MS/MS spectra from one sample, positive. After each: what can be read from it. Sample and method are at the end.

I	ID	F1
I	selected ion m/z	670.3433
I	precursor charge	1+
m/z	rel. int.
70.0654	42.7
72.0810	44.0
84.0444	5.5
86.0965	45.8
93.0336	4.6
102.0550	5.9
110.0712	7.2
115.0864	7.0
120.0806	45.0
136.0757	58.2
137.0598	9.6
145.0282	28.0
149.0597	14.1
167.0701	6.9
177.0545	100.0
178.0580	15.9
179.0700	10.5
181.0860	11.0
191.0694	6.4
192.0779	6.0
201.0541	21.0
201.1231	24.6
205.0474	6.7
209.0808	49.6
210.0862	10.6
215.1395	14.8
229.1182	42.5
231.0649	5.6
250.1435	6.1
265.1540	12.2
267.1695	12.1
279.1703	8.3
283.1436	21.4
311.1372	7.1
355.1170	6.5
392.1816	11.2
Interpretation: Tentative composition C34H48N5O9+. Confidence 0.72. It comes off at 174 s.
Peak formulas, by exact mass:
m/z 70.0654 C4H8N+
m/z 72.0810 C4H10N+
m/z 84.0444 C4H6NO+
m/z 86.0965 C5H12N+
m/z 93.0336 C6H5O+
m/z 102.0550 C4H8NO2+
m/z 110.0712 C5H8N3+
m/z 115.0864 C5H11N2O+
m/z 136.0757 C8H10NO+
m/z 137.0598 C8H9O2+
m/z 145.0282 C9H5O2+
m/z 149.0597 C9H9O2+
m/z 167.0701 C9H11O3+
m/z 177.0545 C10H9O3+
m/z 179.0700 C10H11O3+
m/z 181.0860 C10H13O3+
m/z 191.0694 C11H11O3+
m/z 201.0541 C12H9O3+
m/z 201.1231 C9H17N2O3+
m/z 209.0808 C11H13O4+
m/z 215.1395 C10H19N2O3+
m/z 229.1182 C10H17N2O4+
m/z 231.0649 C13H11O4+
m/z 250.1435 C14H20NO3+
m/z 265.1540 C14H21N2O3+
m/z 267.1695 C14H23N2O3+
m/z 279.1703 C15H23N2O3+
m/z 283.1436 C17H19N2O2+
m/z 392.1816 C19H26N3O6+
Chance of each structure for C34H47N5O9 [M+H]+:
Cc1c(NC(=O)C(O)C(Cc2ccccc2)NC(=O)C(CC(C)C)NC(=O)C(NC(=O)C(N)CCC(=O)O)C(C)C)cccc1C(=O)O (0.08)
CC(C)CC(NC(=O)C(Cc1ccccc1)NC(=O)C(Cc1ccc(O)cc1)NC(=O)C(CCC(=O)O)NC(=O)C(N)C(C)C)C(=O)O (in silico) (0.06)
CC(C)CC(NC(=O)C(N)CCC(=O)O)C(=O)NC(Cc1ccccc1)C(=O)NC(Cc1ccc(O)cc1)C(=O)NC(C(=O)O)C(C)C (0.04)
other (0.82)

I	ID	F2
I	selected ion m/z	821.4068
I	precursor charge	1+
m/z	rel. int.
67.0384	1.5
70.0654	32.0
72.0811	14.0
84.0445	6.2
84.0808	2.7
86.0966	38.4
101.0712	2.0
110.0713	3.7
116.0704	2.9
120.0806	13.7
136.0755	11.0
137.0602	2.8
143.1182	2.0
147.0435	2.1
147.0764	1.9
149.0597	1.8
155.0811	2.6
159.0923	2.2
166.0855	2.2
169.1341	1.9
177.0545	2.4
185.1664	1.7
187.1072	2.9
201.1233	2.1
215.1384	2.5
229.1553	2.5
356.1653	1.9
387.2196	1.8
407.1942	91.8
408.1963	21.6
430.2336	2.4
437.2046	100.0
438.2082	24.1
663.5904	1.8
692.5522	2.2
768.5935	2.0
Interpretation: Low-mass fragments fit 86.0966 C5H12N+, 84.0445 C4H6NO+, 72.0811 C4H10N+, 70.0654 C4H8N+. Possible markers: 86.0966 (leucine or isoleucine immonium), 70.0654 (proline immonium). No formula scored well. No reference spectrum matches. It comes off at 176 s.

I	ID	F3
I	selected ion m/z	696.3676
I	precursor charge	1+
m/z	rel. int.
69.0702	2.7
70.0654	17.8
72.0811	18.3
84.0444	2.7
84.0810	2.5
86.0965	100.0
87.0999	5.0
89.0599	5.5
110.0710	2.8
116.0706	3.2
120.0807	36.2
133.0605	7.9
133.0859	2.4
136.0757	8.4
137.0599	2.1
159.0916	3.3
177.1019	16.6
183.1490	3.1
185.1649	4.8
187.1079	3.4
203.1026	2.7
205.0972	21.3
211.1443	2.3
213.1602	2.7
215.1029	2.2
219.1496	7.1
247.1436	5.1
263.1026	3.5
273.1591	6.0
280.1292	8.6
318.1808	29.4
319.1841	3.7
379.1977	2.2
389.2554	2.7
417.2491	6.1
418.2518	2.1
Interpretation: Low-mass fragments fit 89.0599 C4H9O2+, 86.0965 C5H12N+, 72.0811 C4H10N+, 70.0654 C4H8N+. Possible markers: 86.0965 (leucine or isoleucine immonium), 70.0654 (proline immonium). No formula scored well. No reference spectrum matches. It comes off at 178 s.

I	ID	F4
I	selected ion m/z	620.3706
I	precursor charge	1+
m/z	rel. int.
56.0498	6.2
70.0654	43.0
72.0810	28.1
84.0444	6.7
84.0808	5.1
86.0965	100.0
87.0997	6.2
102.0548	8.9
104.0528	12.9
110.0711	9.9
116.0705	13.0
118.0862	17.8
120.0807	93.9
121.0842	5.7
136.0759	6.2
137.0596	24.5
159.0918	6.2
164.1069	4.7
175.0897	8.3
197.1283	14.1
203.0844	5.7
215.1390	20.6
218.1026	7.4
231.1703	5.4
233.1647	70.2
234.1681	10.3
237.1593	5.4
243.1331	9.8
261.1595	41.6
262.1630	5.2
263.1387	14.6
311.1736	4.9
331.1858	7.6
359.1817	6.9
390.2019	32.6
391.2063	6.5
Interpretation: Low-mass fragments fit 159.0918 C10H11N2+, 136.0759 C8H10NO+, 118.0862 C5H12NO2+, 116.0705 C5H10NO2+, 110.0711 C5H8N3+, 102.0548 C4H8NO2+, 86.0965 C5H12N+, 84.0808 C5H10N+, 84.0444 C4H6NO+, 72.0810 C4H10N+, 70.0654 C4H8N+, 56.0498 C3H6N+. Possible markers: 86.0965 (leucine or isoleucine immonium), 70.0654 (proline immonium). No formula scored well. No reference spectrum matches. It comes off at 179 s.

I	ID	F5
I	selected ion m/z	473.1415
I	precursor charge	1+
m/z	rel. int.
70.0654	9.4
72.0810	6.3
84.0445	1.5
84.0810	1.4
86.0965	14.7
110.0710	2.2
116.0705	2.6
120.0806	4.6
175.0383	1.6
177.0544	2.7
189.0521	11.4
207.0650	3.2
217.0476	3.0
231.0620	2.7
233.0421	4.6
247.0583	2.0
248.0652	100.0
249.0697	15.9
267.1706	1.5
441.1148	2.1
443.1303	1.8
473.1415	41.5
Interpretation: Low-mass fragments fit 86.0965 C5H12N+, 72.0810 C4H10N+, 70.0654 C4H8N+. No formula scored well. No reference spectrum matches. It comes off at 179 s.

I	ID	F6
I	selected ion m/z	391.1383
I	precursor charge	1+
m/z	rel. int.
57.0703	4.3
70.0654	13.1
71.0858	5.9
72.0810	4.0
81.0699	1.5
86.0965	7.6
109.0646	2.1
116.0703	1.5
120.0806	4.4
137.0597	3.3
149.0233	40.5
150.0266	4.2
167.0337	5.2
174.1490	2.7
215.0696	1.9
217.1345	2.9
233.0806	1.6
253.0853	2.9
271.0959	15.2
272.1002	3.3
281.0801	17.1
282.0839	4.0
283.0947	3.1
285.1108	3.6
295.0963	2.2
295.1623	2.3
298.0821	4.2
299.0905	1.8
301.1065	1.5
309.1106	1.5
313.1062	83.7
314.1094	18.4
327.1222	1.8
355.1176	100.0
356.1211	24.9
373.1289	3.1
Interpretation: Precursor loses 2 H2O to 355.1176. Low-mass fragments fit 86.0965 C5H12N+, 71.0858 C5H11+, 70.0654 C4H8N+. No formula scored well. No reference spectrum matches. It comes off at 181 s.

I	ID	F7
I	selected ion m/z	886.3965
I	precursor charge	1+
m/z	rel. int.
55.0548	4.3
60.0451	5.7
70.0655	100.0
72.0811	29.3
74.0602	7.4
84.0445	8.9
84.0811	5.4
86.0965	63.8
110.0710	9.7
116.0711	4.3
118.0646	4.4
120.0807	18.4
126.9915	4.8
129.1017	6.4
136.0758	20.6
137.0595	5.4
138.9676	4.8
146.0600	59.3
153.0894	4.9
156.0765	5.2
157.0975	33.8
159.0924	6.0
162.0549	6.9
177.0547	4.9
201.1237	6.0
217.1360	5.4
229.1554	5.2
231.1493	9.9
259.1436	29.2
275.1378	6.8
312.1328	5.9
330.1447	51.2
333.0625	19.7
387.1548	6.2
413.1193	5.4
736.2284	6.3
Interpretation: Low-mass fragments fit 156.0765 C6H10N3O2+, 136.0758 C8H10NO+, 110.0710 C5H8N3+, 86.0965 C5H12N+, 84.0811 C5H10N+, 84.0445 C4H6NO+, 74.0602 C3H8NO+, 72.0811 C4H10N+, 70.0655 C4H8N+, 60.0451 C2H6NO+. Possible markers: 136.0758 (tyrosine immonium), 86.0965 (leucine or isoleucine immonium), 70.0655 (proline immonium). No formula scored well. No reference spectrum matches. It comes off at 183 s.

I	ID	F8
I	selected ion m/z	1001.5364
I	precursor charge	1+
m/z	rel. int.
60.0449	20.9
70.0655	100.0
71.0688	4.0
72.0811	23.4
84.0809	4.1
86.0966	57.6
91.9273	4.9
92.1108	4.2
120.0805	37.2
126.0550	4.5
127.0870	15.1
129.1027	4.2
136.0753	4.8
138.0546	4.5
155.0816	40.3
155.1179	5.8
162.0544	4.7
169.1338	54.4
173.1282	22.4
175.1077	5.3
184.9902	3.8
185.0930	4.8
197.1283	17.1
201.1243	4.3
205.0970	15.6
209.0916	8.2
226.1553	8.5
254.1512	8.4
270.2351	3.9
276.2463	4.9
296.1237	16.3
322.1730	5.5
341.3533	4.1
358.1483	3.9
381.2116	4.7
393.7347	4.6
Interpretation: Low-mass fragments fit 169.1338 C9H17N2O+, 155.0816 C7H11N2O2+, 127.0870 C6H11N2O+, 86.0966 C5H12N+, 72.0811 C4H10N+, 70.0655 C4H8N+, 60.0449 C2H6NO+. Possible markers: 86.0966 (leucine or isoleucine immonium), 70.0655 (proline immonium). No formula scored well. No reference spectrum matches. It comes off at 186 s.

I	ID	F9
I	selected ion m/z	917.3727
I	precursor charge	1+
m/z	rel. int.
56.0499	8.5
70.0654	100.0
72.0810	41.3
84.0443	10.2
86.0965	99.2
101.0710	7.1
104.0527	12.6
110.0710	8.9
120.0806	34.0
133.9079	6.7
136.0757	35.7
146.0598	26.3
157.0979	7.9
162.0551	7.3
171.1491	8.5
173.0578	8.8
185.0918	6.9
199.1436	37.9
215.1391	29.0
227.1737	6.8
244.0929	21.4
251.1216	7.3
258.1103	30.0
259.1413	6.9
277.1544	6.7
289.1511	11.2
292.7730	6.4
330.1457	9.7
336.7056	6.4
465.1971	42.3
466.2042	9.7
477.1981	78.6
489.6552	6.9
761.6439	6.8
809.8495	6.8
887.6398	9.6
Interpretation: Low-mass fragments fit 110.0710 C5H8N3+, 101.0710 C4H9N2O+, 86.0965 C5H12N+, 84.0443 C4H6NO+, 72.0810 C4H10N+, 70.0654 C4H8N+, 56.0499 C3H6N+. Possible markers: 86.0965 (leucine or isoleucine immonium), 70.0654 (proline immonium). No formula scored well. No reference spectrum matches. It comes off at 188 s.

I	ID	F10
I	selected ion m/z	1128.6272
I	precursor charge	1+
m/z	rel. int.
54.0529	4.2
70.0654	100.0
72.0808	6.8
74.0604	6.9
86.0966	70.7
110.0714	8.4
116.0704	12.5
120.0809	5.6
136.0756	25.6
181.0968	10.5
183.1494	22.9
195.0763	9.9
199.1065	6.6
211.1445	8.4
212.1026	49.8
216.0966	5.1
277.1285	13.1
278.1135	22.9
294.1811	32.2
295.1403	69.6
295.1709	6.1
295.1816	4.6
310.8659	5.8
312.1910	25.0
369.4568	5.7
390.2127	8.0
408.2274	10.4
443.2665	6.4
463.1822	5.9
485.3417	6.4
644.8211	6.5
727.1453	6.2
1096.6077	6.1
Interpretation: Low-mass fragments fit 116.0704 C5H10NO2+, 86.0966 C5H12N+, 74.0604 C3H8NO+, 72.0808 C4H10N+, 70.0654 C4H8N+. Possible markers: 86.0966 (leucine or isoleucine immonium), 70.0654 (proline immonium). No formula scored well. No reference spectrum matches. It comes off at 192 s.

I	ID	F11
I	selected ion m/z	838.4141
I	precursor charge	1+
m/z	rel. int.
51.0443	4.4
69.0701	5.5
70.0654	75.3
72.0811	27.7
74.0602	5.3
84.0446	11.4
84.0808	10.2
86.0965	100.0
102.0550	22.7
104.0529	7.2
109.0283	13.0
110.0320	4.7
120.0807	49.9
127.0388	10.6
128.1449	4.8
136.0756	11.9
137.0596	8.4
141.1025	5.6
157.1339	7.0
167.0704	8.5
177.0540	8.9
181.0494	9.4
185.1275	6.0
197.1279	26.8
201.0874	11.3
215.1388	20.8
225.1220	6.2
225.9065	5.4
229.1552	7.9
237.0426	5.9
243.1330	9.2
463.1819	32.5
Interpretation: Tentative composition C45H56N7O9+. Confidence 0.55. It comes off at 194 s.
Peak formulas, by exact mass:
m/z 69.0701 C5H9+
m/z 70.0654 C4H8N+
m/z 72.0811 C4H10N+
m/z 74.0602 C3H8NO+
m/z 84.0446 C4H6NO+
m/z 84.0808 C5H10N+
m/z 86.0965 C5H12N+
m/z 102.0550 C4H8NO2+
m/z 109.0283 C6H5O2+
m/z 127.0388 C6H7O3+
m/z 136.0756 C8H10NO+
m/z 137.0596 C8H9O2+
m/z 141.1025 C7H13N2O+
m/z 157.1339 C8H17N2O+
m/z 167.0704 C9H11O3+
m/z 177.0540 C10H9O3+
m/z 181.0494 C9H9O4+
m/z 185.1275 C9H17N2O2+
m/z 197.1279 C10H17N2O2+
m/z 215.1388 C10H19N2O3+
m/z 229.1552 C11H21N2O3+
m/z 243.1330 C11H19N2O4+
m/z 463.1819 C21H27N4O8+

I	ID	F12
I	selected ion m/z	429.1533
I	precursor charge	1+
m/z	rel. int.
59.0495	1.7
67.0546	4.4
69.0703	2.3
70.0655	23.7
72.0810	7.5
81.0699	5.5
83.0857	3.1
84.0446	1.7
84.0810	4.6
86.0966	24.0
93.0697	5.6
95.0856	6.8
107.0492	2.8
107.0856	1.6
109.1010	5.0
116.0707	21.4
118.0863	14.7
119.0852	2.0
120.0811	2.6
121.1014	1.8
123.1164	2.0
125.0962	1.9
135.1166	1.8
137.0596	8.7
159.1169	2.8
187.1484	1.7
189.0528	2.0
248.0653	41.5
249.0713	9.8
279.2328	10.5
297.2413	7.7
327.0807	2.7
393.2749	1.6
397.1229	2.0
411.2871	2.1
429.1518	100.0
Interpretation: Low-mass fragments fit 159.1169 C12H15+, 118.0863 C5H12NO2+, 116.0707 C5H10NO2+, 109.1010 C8H13+, 107.0492 C7H7O+, 95.0856 C7H11+, 93.0697 C7H9+, 86.0966 C5H12N+, 84.0810 C5H10N+, 83.0857 C6H11+, 81.0699 C6H9+, 72.0810 C4H10N+, 70.0655 C4H8N+, 69.0703 C5H9+, 67.0546 C5H7+. Possible markers: 86.0966 (leucine or isoleucine immonium), 70.0655 (proline immonium). No formula scored well. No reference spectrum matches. It comes off at 200 s.

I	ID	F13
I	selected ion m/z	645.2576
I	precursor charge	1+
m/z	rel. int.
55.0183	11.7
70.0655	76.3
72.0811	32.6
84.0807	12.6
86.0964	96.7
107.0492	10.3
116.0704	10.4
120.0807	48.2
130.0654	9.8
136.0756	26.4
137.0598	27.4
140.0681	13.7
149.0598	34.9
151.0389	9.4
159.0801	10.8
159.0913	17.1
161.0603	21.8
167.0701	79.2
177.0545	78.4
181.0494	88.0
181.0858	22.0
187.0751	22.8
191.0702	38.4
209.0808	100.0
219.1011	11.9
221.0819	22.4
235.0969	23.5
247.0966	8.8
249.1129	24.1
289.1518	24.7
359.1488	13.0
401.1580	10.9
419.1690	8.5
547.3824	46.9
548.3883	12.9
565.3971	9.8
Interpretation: Low-mass fragments fit 159.0913 C10H11N2+, 130.0654 C9H8N+, 116.0704 C5H10NO2+, 107.0492 C7H7O+, 86.0964 C5H12N+, 84.0807 C5H10N+, 72.0811 C4H10N+, 70.0655 C4H8N+, 55.0183 C3H3O+. Possible markers: 159.0913 (tryptophan immonium), 86.0964 (leucine or isoleucine immonium), 70.0655 (proline immonium). No formula scored well. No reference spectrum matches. It comes off at 201 s.

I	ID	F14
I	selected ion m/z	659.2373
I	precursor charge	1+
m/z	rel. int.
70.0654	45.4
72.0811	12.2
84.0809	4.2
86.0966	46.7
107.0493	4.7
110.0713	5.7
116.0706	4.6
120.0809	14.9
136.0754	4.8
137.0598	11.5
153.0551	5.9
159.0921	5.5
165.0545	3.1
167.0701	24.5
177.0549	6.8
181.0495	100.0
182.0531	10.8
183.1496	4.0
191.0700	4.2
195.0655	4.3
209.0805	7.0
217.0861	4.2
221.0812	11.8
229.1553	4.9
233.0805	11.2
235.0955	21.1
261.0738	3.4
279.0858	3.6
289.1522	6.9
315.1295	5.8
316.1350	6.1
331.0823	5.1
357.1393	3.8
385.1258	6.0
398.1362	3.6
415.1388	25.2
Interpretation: Low-mass fragments fit 153.0551 C8H9O3+, 86.0966 C5H12N+, 72.0811 C4H10N+, 70.0654 C4H8N+. Possible markers: 86.0966 (leucine or isoleucine immonium), 70.0654 (proline immonium). No formula scored well. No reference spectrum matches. It comes off at 202 s.

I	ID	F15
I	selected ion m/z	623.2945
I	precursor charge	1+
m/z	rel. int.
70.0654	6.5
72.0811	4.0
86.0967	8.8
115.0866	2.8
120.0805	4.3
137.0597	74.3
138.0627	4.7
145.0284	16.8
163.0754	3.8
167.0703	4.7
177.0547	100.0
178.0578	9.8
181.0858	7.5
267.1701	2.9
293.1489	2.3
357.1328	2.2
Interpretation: Low-mass fragments fit 86.0967 C5H12N+, 70.0654 C4H8N+. No formula scored well. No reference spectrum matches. It comes off at 204 s.

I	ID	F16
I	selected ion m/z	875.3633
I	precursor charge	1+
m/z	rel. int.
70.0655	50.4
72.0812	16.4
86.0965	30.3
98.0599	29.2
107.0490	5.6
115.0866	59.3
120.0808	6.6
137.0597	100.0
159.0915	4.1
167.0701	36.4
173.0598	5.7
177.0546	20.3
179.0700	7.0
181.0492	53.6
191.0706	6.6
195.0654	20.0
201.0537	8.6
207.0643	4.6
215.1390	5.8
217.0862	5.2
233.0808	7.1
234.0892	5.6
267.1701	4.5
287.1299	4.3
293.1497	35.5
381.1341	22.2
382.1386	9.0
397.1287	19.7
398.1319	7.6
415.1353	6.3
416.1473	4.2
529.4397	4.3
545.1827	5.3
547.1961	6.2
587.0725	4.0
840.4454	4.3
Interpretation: Low-mass fragments fit 115.0866 C5H11N2O+, 86.0965 C5H12N+, 72.0812 C4H10N+, 70.0655 C4H8N+. Possible markers: 86.0965 (leucine or isoleucine immonium), 70.0655 (proline immonium). No formula scored well. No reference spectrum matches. It comes off at 205 s.

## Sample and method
Sample origin: Mus musculus
Instrument: Q Exactive
Preparation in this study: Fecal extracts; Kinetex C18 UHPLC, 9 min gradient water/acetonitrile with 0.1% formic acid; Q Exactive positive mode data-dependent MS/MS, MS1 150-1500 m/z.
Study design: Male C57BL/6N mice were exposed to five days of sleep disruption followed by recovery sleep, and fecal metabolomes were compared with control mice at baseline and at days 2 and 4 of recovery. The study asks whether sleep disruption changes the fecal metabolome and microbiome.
Method: C18 UHPLC, Q Exactive, positive mode
Material: feces
Strain: C57BL/6N
Project: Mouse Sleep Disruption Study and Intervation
